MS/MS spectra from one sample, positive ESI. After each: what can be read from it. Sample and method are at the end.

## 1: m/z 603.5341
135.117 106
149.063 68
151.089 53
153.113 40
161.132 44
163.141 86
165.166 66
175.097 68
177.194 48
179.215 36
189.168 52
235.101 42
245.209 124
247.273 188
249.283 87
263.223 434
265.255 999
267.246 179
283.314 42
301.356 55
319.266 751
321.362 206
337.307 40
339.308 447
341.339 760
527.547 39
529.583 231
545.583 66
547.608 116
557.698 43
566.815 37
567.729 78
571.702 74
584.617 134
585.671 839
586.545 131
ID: Best ion formula, uncertain: C39H71O4+. RT 57.6 min.

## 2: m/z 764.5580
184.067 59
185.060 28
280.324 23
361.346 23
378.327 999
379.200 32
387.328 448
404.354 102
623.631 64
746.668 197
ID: Best ion formula, uncertain: C44H79NO7P+. Likely class: Glycerophospholipids. A better scan would help confirm this. Estimated probability 0.78. RT 57.2 min.
Annotated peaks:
- 404.354: C26H46NO2+

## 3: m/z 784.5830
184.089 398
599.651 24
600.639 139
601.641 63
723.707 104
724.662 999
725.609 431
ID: Best ion formula, uncertain: C44H83NO8P+. A better scan would help confirm this. Some main peaks are unassigned, so the spectrum may be mixed. RT 55.8 min.

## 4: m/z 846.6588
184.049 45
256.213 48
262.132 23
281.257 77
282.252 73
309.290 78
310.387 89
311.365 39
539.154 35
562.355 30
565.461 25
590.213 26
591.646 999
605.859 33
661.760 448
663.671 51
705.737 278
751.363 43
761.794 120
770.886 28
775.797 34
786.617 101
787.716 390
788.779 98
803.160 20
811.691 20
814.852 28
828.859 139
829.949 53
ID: Best ion formula, uncertain: C54H88NO6+. A better scan would help confirm this. Some main peaks are unassigned, so the spectrum may be mixed. RT 56.3 min.

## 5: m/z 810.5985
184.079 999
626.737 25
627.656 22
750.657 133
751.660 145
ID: Ion formula C46H85NO8P+; adduct and structure open. Some main peaks are unassigned, so the spectrum may be mixed. RT 56.3 min.

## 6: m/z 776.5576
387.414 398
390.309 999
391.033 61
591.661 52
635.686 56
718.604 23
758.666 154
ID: Ion formula C45H79NO7P+; adduct and structure open. A better scan would help confirm this. RT 56.2 min.

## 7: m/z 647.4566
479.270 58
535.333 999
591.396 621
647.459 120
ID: Likely Irgafos 168, CC(C)(C)c1ccc(OP(Oc2ccc(C(C)(C)C)cc2C(C)(C)C)Oc2ccc(C(C)(C)C)cc2C(C)(C)C)c(C(C)(C)C)c1 or a close isomer (C42H63O3P, [M+H]+). Likely class: Benzene and substituted derivatives. Estimated probability 0.72. RT 56.1 min.
Annotated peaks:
- 479.270: C30H40O3P+
- 535.333: C34H48O3P+
- 591.396: C38H56O3P+ (C4H8 lost)
- 647.459: precursor
Ranked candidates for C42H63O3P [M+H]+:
- 0.41 Irgafos 168, CC(C)(C)c1ccc(OP(Oc2ccc(C(C)(C)C)cc2C(C)(C)C)Oc2ccc(C(C)(C)C)cc2C(C)(C)C)c(C(C)(C)C)c1
- 0.59 other

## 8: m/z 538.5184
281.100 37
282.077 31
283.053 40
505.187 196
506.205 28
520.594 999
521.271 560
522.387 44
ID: Best ion formula, uncertain: C34H68NO3+. Another ion of the same compound would help confirm this. Some main peaks are unassigned, so the spectrum may be mixed. RT 56.0 min.

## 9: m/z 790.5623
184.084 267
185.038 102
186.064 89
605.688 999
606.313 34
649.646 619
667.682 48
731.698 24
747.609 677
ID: Best ion formula, uncertain: C42H81NO10P+. A better scan would help confirm this. Some main peaks are unassigned, so the spectrum may be mixed. RT 57.1 min.

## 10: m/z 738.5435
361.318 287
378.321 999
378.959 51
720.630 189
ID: Ion formula C42H77NO7P+; adduct and structure open. A better scan would help confirm this. RT 56.6 min.

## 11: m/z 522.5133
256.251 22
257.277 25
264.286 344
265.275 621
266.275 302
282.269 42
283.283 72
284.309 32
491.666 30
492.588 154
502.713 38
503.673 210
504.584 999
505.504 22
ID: Best ion formula, uncertain: C34H66NO2+. The selected precursor is its M+2 isotope peak. RT 56.0 min.

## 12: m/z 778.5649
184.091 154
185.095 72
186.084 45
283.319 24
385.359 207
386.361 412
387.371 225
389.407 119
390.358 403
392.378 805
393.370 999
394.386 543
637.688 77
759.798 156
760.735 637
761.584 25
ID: Best ion formula, uncertain: C45H79NO7P+. The selected precursor is its M+2 isotope peak. RT 57.6 min.

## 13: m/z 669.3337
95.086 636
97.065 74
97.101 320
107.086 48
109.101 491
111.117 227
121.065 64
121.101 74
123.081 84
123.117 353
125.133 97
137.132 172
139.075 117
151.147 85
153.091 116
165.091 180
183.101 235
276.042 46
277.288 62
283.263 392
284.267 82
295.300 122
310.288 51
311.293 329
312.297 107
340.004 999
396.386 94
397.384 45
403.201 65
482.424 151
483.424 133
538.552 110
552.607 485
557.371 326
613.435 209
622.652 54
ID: Best ion formula, uncertain: C34H55O9P2+. The call may need more than this one scan. Estimated probability 0.54. RT 57.4 min.
Annotated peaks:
- 95.086: C7H11+
- 97.065: C6H9O+
- 97.101: C7H13+
- 107.086: C8H11+
- 109.101: C8H13+
- 111.117: C8H15+
- 121.065: C8H9O+
- 121.101: C9H13+
- 123.081: C8H11O+
- 123.117: C9H15+
- 125.133: C9H17+
- 137.132: C10H17+
- 139.075: C8H11O2+
- 153.091: C9H13O2+
- 165.091: C10H13O2+
- 183.101: C10H15O3+
- 277.288: C20H37+
- 283.263: C18H35O2+
- 295.300: C20H39O+
- 311.293: C20H39O2+
- 340.004: C17H10O4P2+•
- 397.384: C29H49+

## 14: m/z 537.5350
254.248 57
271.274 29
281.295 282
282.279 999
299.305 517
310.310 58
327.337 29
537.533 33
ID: C34H69N2O2+; most likely C34H68N2O2 as [M+H]+. No structure assigned. Likely class: Fatty Acyls. Estimated probability 0.99. RT 57.2 min.
Annotated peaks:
- 254.248: C16H32NO+
- 281.295: C18H37N2+
- 282.279: C18H36NO+
- 299.305: C18H39N2O+
- 310.310: C20H40NO+
- 537.533: precursor
Ranked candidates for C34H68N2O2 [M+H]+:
- 0.30 N-[2-(hexadecanoylamino)ethyl]hexadecanamide, CCCCCCCCCCCCCCCC(=O)NCCNC(=O)CCCCCCCCCCCCCCC
- 0.04 CCCCCCCCCCCCCCCCCC(=O)NCCNC(=O)CCCCCCCCCCCCC (in silico)
- 0.66 other

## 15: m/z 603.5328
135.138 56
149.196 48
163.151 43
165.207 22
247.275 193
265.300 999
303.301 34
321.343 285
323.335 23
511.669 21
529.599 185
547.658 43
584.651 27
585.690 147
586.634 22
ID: Ion formula C39H71O4+; adduct and structure open. A better scan would help confirm this. RT 56.4 min.

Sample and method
Source: Homo sapiens
Instrument: LTQ Orbitrap Velos
Study design: Lipidomics of primary human lung fibroblasts infected with recombinant MERS coronavirus (icMERS-CoV) or mock-infected, sampled over a 0 to 48 h time course. The design aims to capture host lipid responses to infection.
Preparation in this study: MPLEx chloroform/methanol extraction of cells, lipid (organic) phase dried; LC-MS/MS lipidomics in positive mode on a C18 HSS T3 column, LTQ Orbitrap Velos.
Time: 36 h
Material: primary lung fibroblasts
Method: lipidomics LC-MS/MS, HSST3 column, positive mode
Treatment: mock infection (control)
Title: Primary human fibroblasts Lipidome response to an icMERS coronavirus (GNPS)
